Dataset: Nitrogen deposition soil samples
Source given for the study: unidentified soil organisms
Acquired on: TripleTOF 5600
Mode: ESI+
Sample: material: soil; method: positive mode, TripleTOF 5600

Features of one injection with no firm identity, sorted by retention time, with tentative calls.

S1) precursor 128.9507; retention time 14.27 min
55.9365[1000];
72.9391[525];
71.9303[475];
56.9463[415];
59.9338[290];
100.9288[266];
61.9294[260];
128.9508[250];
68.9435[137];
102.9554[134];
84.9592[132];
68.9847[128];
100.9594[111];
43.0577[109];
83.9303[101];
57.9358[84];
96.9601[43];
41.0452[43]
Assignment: Likely inorganic or metal-containing ion. (p = 0.80)

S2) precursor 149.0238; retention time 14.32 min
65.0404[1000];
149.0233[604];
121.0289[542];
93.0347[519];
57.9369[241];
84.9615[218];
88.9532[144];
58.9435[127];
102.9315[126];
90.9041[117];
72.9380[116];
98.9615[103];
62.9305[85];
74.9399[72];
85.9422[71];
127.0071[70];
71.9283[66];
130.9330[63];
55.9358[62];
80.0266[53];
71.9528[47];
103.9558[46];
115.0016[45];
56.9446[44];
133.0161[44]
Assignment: Precursor loses CO to 121.0289. Peaks explained: 121.0289 C7H5O2+, 93.0347 C6H5O+. The ion is C8H5O3+. Much of the strong signal is not assigned to this ion.

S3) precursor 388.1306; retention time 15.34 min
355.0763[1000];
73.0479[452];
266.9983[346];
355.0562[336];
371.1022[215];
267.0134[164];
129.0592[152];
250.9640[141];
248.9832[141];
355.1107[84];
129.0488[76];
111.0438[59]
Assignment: Likely siloxane background ion. (p = 0.95)

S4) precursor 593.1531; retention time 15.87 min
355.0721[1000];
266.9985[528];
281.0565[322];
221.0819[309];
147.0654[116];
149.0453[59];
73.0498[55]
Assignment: Likely siloxane background ion. (p = 0.95)
